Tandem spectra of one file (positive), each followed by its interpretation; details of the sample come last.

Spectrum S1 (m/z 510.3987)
Main peaks: m/z 104.1092 [C5H14NO+]	125.0021 [C2H6O4P+]	184.0758	510.3977 [C26H57NO6P+ (precursor)]
Other peaks: m/z 98.9864 [H4O4P+]	105.1125	166.0645	181.0277	185.0796	240.1013	339.2928	508.3821
-> Likely the lipid LPC O-18:0 (C26H56NO6P, [M+H]+). RT = 10.4 min

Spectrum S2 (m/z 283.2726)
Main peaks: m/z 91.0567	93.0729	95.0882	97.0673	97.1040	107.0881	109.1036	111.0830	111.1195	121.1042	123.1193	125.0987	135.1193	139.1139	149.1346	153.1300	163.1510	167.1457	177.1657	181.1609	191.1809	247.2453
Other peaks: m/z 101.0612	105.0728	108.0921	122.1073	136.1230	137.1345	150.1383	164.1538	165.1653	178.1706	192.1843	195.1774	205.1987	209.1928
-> Small ions: 165.1653 C12H21+. No formula scored well. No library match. RT = 10.3 min

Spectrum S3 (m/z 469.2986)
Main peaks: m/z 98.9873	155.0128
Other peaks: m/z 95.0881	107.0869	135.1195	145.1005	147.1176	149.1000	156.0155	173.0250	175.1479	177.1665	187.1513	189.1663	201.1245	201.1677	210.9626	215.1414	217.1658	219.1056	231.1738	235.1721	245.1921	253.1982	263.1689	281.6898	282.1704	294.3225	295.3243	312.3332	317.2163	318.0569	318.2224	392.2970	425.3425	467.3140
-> Ion formula probably C22H46O8P+. This scan alone may not settle the call. RT = 10.2 min

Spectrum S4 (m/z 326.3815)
Main peaks: m/z 186.2238 [C12H28N+ (loss of C10H20)]	326.3803 [C22H48N+ (precursor)]
Other peaks: m/z 89.0419	114.9306	118.9262	119.0910	120.0975	122.9945	134.1026	136.9363	137.0628	150.9609	151.1490	159.1179	163.0140	167.1142	169.1142	181.1149	184.2096	185.1262	187.2289	197.1358	199.1576	212.1241	214.0449	229.1274	238.1846	239.1120	246.9923	248.2216	257.1348	275.0767	277.1940	293.2105	324.2802
-> [M]+ of C22H48N; a weak lead is Didecyl-dimethylammonium, CCCCCCCCCC[N+](C)(C)CCCCCCCCCC or something close to it. RT = 10.2 min.
Chance of each structure for C22H48N [M]+: Didecyl-dimethylammonium, CCCCCCCCCC[N+](C)(C)CCCCCCCCCC: 58% | not listed: 42%

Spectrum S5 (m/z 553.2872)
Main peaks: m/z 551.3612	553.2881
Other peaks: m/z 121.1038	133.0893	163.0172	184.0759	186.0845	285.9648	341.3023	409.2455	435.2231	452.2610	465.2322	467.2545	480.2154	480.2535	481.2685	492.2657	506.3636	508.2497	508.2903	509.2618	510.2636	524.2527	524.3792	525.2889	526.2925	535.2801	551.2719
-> Mass differences fit H2O to 535.2801, CO to 525.2889. No formula scored well. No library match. RT = 10.2 min

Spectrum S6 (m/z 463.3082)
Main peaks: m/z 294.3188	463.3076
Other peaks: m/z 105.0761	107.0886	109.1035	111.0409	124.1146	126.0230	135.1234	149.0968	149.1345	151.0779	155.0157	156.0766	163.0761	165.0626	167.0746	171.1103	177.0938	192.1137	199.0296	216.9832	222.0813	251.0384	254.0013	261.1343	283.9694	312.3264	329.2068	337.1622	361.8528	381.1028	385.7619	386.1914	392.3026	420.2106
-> Ion formula probably C27H43O6+. This spectrum alone may not be enough to confirm it. RT = 10.2 min

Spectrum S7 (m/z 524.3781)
Main peaks: m/z 104.1090 [C5H14NO+]	184.0758	341.3098	524.3771 [C26H55NO7P+ (precursor)]
Other peaks: m/z 98.9876	125.0030	155.0137	173.0222	185.0789	267.2734	342.3126	354.3012 [C21H40NO3+ (loss of C5H15O4P)]	506.3669
-> Ion formula C26H55NO7P+; adduct and structure open. Class: Glycerophospholipids. This scan alone may not settle the call. RT = 10.5 min

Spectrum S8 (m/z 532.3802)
Main peaks: m/z 104.1091 [C5H14NO+]	471.2868	473.3042 [C23H47NaO6P+ (loss of C3H9N)]	474.3070	532.3768 [C26H56NNaO6P+ (precursor)]
Other peaks: m/z 109.0663	114.8689	127.0999	135.1312	138.0490	146.9827 [C2H5NaO4P+]	177.0293 [C4H11NaO4P+]	177.1589	184.0751	231.0873	231.1677	232.1855	248.2153	252.9540	257.1635	317.8620	323.2771	339.2830	346.1943	367.2157	407.3573	426.3987	429.2860	430.2740 [C20H42NNaO5P+ (loss of C6H14O)]	470.3622	472.2955	474.3729	475.3086	497.9403	499.3696	529.3814
-> Ion formula probably C26H56NNaO6P+. This scan alone may not settle the call. RT = 10.4 min

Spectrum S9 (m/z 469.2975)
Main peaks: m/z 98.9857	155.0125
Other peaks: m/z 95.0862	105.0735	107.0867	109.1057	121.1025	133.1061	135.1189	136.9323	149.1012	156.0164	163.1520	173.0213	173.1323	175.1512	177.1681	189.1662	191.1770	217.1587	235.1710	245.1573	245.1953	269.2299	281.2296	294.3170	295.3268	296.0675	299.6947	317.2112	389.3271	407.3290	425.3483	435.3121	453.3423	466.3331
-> Ion formula probably C22H46O8P+. This scan alone may not settle the call. RT = 10.2 min

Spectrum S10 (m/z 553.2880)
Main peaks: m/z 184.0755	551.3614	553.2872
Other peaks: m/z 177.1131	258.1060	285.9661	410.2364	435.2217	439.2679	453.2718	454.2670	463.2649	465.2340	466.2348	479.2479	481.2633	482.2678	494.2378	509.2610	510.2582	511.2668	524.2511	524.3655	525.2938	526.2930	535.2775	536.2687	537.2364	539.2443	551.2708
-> Mass differences fit H2O to 535.2775, CO to 525.2938. No formula scored well. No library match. RT = 10.2 min

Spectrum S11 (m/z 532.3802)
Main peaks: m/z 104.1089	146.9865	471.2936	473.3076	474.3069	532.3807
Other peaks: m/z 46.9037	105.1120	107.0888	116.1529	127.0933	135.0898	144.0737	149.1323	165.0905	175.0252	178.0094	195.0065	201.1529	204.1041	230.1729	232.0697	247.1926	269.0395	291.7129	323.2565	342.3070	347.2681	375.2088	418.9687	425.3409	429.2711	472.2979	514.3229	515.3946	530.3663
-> Mass differences fit C3H9N to 473.3076. Small ions: 104.1089 C5H14NO+. No formula scored well. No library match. RT = 10.5 min

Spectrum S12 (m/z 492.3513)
Main peaks: m/z 155.0130	320.3347 [C22H42N+ (loss of C3H9O6P)]	321.3382	338.3455 [C22H44NO+ (loss of C3H7O5P)]	492.3513 [C25H51NO6P+ (precursor)]
Other peaks: m/z 98.9858 [H4O4P+]	135.1167 [C10H15+]	165.0929	322.3416	339.3510	418.3106 [C22H45NO4P+ (loss of C3H6O2)]	419.3172	474.3372 [C25H49NO5P+ (loss of H2O)]	475.3392
-> Likely the lipid LPE O-20:2 (C25H50NO6P, [M+H]+). RT = 10.5 min

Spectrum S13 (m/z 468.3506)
Main peaks: m/z 98.9860 [H4O4P+]	155.0117	173.0232	294.3167 [C20H40N+ (loss of C3H11O6P)]	312.3263 [C20H42NO+ (loss of C3H9O5P)]
Other peaks: m/z 99.9923	117.0778	129.1382	133.0882	133.1191	142.0295	147.1207	155.0502	183.2176	189.1605	210.0273	217.1623	220.0568	224.8984	229.0557	283.1779	283.2631 [C18H35O2+ (loss of C5H16NO4P)]	295.3242	321.2117	327.3301 [C21H43O2+ (loss of C2H8NO4P)]	328.3325	339.2251	353.2059	357.2383 [C16H38O6P+ (loss of C7H13N)]	375.2367	392.2982	425.3012 [C21H46O6P+ (loss of C2H5N)]	429.2049	465.2334	466.3442	468.3486 [C23H51NO6P+ (precursor)]
-> Ion formula probably C23H51NO6P+. This scan alone may not settle the call. RT = 10.3 min

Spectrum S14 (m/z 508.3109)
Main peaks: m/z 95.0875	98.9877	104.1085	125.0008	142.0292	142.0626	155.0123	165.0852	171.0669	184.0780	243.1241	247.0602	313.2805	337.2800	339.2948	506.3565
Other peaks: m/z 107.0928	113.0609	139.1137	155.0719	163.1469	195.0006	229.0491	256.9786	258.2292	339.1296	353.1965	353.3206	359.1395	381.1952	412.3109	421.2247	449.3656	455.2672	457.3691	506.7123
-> Small ions: 104.1085 C5H14NO+, 95.0875 C7H11+. No formula scored well. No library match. RT = 10.2 min

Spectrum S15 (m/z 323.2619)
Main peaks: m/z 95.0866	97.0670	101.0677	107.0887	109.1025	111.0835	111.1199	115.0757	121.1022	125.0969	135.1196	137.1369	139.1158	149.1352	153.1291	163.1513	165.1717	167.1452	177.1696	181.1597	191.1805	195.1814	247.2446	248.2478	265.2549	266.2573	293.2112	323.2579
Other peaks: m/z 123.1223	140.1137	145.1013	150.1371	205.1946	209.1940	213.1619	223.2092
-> Ion formula probably C20H35O3+. This scan alone may not settle the call. RT = 10.3 min

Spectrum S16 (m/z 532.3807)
Main peaks: m/z 104.1091 [C5H14NO+]	473.3047 [C23H47NaO6P+ (loss of C3H9N)]	474.3063	532.3798 [C26H56NNaO6P+ (precursor)]
Other peaks: m/z 105.1088	110.0775	124.9999	140.0695	146.9848 [C4H4O4P+]	149.1396	163.0788	174.1373	184.0702	193.0766	195.0065	217.1299	229.9978	232.0993	233.0727	235.1236	239.1427	249.1525	282.6915	305.1103	323.2611	339.2903	342.3231	367.1945	405.2057	428.2806	433.3719	471.2888	472.2962	473.3857	475.3127 [C23H49NaO6P+ (loss of C3H7N)]	515.2856
-> Ion formula probably C26H56NNaO6P+. This scan alone may not settle the call. RT = 10.4 min

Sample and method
Organism or sample type: Homo sapiens
Mass spectrometer: maXis
Study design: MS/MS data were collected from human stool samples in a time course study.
Material: stool
Method: maXis instrument, MS/MS
Data set: Human Stool Study from Human Stool
MassIVE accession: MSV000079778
